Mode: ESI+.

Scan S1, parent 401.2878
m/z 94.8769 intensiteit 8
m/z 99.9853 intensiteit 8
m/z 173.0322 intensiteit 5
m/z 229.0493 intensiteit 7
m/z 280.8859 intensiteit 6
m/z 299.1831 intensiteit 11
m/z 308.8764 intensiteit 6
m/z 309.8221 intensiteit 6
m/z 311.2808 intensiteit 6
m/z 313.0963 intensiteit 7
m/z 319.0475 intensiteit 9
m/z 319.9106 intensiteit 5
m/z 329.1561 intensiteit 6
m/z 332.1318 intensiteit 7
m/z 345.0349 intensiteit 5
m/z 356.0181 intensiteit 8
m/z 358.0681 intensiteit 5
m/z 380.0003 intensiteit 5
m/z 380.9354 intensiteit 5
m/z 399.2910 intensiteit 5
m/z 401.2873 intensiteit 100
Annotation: Ion formula probably C20H42NaO6+. This ion alone may not settle the call. Eluted at 5.6 min.

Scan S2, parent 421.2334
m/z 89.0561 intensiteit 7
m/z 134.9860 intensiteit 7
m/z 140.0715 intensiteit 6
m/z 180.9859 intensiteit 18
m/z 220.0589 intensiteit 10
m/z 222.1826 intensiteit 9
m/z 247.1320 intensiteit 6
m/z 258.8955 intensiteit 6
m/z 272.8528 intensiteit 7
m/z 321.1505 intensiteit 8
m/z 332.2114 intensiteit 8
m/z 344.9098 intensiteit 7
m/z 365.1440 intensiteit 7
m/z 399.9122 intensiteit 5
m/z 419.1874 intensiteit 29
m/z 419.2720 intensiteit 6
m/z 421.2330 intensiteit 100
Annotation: The ion is C18H39NaO7P+. This scan alone may not settle the call. Eluted at 6.0 min.

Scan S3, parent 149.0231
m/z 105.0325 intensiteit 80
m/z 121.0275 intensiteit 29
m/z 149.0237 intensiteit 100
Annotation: The ion is C8H5O3+. This scan alone may not settle the call. (p = 0.95). Eluted at 6.1 min.

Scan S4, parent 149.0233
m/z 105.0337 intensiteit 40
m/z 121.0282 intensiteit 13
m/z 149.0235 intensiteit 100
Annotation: The ion is C8H5O3+. This scan alone may not settle the call. (p = 0.97). Eluted at 6.2 min.

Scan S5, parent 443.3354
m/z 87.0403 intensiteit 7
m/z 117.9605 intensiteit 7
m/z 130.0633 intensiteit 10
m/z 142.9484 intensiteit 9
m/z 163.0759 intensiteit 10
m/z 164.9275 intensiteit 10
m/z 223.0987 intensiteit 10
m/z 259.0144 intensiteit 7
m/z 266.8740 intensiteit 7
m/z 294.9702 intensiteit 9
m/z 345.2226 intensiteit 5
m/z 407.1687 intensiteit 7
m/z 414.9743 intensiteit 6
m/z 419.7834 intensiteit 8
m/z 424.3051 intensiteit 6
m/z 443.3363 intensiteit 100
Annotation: Ion formula probably C23H48NaO6+. This ion alone may not settle the call. Eluted at 6.6 min.

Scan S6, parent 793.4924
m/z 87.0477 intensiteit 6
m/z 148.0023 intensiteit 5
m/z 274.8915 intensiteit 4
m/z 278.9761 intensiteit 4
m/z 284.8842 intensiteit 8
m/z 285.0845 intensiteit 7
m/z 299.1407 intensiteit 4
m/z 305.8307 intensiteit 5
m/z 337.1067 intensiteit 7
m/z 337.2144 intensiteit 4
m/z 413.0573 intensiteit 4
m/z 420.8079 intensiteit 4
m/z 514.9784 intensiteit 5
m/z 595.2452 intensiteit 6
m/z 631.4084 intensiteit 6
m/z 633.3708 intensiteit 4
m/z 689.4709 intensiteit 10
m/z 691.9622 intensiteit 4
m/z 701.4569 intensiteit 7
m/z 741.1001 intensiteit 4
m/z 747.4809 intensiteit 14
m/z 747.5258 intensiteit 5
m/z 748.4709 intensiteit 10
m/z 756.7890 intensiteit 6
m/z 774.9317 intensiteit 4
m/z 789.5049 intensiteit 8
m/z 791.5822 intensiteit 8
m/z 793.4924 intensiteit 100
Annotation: Precursor loses CH3NO to 748.4709. Eluted at 6.6 min.

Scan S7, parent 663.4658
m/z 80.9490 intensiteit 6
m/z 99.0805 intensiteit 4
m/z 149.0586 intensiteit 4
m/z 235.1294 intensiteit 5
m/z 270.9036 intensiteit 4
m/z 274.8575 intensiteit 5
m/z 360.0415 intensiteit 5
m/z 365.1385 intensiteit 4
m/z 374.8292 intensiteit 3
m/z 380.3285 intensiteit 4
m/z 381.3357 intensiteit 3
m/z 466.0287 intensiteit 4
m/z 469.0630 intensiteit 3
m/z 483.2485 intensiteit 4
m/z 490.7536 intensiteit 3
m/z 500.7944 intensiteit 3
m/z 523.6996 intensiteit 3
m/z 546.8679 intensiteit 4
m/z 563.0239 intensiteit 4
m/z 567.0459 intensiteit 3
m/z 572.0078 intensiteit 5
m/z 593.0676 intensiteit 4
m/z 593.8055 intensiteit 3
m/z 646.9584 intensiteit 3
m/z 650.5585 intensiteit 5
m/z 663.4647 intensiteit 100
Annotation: Ion formula probably C33H68NaO11+. This ion alone may not settle the call. Eluted at 6.7 min.

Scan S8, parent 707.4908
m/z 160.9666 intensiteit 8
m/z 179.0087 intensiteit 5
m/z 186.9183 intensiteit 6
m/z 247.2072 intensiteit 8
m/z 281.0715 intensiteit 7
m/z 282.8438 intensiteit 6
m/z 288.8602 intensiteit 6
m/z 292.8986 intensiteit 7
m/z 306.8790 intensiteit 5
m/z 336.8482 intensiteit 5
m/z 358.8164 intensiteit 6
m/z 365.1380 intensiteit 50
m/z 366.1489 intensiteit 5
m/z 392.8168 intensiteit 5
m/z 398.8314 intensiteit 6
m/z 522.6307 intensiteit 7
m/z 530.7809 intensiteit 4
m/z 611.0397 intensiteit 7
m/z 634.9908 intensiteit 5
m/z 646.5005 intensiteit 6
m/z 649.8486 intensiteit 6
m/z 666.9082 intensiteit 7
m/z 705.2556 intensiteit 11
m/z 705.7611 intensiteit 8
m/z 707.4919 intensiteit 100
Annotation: Ion formula probably C35H72NaO12+. This ion alone may not settle the call. Eluted at 6.7 min.

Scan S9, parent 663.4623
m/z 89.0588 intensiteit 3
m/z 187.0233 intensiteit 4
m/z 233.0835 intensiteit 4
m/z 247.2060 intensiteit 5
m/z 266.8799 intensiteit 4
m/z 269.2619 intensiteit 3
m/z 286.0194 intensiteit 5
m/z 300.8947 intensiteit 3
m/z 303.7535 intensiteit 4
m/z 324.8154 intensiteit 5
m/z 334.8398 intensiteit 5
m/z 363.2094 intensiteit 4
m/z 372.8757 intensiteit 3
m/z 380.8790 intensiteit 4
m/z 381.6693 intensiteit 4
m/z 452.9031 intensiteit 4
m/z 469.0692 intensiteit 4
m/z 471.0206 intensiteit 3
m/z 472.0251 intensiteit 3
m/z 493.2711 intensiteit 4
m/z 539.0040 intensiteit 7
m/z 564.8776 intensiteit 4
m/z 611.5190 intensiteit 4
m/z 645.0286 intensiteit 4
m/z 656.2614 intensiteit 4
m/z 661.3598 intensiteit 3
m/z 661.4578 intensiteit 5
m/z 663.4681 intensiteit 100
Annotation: The ion is C33H68NaO11+. This ion alone may not settle the call. Eluted at 6.7 min.

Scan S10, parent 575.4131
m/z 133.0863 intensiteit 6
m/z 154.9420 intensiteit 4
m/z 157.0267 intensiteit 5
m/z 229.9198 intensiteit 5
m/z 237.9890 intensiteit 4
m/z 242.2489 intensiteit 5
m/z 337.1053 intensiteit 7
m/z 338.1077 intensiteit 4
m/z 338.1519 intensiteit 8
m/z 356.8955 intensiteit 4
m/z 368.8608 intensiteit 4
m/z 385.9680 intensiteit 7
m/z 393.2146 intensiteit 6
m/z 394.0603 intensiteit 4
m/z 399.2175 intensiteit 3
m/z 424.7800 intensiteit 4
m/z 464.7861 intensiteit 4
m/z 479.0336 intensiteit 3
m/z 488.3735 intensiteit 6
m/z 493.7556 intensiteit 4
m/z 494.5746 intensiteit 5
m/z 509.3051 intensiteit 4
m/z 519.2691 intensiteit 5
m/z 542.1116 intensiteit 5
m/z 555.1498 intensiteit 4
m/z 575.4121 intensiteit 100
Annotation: The ion is C29H60NaO9+. This ion alone may not settle the call. Eluted at 6.8 min.

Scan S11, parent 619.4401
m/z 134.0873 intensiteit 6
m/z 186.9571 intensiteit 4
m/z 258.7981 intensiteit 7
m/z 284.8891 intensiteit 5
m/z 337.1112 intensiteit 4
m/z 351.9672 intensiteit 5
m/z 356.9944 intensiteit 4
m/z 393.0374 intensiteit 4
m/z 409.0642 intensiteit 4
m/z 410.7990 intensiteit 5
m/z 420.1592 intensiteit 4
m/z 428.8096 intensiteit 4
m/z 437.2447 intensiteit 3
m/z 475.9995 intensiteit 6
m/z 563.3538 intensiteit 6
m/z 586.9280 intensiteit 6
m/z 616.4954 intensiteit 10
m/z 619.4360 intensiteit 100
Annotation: Ion formula probably C31H64NaO10+. This ion alone may not settle the call. Eluted at 6.8 min.

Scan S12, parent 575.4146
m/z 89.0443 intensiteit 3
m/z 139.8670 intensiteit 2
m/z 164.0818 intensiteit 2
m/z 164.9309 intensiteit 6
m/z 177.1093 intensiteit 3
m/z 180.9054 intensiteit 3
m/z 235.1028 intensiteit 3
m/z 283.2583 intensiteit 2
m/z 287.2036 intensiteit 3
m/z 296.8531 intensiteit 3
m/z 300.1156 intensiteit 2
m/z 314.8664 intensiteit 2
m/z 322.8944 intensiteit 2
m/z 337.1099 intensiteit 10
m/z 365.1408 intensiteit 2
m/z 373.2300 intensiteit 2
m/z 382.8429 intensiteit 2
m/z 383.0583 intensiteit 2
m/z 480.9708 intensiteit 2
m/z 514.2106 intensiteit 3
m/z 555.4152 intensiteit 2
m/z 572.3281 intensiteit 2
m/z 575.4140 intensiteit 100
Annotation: The ion is C29H60NaO9+. This ion alone may not settle the call. Eluted at 6.8 min.

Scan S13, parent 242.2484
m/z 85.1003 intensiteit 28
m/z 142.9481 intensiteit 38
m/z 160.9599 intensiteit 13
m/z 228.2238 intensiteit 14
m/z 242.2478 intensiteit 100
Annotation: Ion formula probably C15H32NO+. This scan alone may not settle the call. Eluted at 6.9 min.

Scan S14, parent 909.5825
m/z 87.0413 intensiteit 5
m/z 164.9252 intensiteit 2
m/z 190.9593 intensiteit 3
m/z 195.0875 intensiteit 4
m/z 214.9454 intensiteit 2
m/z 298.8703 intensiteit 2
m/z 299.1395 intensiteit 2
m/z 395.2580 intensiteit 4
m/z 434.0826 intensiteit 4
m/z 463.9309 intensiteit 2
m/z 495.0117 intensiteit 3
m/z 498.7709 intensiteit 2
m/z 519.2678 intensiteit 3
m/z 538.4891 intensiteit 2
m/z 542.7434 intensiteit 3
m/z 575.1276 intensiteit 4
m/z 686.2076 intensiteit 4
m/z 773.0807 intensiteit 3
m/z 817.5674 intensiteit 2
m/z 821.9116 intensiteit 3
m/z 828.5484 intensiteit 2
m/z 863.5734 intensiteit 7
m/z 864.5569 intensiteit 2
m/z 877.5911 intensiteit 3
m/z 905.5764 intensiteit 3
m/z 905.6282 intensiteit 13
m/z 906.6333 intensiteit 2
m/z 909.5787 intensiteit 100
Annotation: Precursor loses CH3NO to 864.5569, CH2O2 to 863.5734. Eluted at 7.1 min.

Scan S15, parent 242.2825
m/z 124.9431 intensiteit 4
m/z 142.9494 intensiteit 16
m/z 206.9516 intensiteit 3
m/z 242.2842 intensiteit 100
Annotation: Ion formula probably C16H36N+. This scan alone may not settle the call. Eluted at 7.1 min.

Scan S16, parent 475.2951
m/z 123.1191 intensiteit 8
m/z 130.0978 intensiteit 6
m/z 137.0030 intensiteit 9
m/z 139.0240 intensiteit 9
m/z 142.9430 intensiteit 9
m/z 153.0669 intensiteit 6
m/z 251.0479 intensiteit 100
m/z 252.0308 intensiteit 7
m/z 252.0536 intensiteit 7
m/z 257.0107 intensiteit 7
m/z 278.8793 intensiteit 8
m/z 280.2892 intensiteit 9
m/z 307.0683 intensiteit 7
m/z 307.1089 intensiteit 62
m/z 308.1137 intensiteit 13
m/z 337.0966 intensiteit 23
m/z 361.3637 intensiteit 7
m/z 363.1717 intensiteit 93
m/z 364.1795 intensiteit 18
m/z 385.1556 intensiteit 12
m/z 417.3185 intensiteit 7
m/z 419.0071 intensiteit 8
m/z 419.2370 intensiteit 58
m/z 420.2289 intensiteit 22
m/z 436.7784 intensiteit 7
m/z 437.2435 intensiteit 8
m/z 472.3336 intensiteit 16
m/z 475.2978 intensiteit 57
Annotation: The ion is C28H44O4P+. This scan alone may not settle the call. Eluted at 7.1 min.

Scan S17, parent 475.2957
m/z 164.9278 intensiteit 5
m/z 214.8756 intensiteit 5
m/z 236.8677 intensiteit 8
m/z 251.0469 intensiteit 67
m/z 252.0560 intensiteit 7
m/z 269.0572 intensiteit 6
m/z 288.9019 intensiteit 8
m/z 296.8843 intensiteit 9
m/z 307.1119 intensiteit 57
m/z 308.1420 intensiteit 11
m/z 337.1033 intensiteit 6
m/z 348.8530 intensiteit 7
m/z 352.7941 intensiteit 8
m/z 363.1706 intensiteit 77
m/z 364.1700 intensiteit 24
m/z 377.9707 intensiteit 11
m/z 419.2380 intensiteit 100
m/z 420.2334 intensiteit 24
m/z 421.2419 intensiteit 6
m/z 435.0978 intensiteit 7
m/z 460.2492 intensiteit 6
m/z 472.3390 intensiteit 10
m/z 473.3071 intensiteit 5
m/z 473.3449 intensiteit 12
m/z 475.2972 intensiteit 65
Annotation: The ion is C28H44O4P+. This scan alone may not settle the call. Eluted at 7.2 min.

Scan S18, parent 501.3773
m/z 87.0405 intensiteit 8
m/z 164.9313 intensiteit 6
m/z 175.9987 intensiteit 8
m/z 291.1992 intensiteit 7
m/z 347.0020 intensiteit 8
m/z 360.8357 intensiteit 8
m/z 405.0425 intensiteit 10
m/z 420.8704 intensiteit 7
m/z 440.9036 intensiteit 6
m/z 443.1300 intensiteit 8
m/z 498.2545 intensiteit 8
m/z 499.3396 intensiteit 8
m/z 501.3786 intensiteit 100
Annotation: Ion formula probably C26H54NaO7+. This ion alone may not settle the call. Eluted at 7.2 min.

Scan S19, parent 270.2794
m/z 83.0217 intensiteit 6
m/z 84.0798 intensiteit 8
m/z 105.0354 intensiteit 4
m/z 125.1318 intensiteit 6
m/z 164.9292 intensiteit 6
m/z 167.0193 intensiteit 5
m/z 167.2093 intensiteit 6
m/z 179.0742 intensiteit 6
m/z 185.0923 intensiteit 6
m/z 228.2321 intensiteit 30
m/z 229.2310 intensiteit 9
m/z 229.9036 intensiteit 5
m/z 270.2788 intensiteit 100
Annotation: Ion formula probably C17H36NO+. Eluted at 7.2 min.

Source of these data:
MS platform: maXis
Study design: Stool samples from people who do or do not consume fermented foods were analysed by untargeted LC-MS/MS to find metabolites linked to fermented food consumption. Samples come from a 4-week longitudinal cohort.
Sample metadata: run type: pooled QC
Title: Danone fermentation study
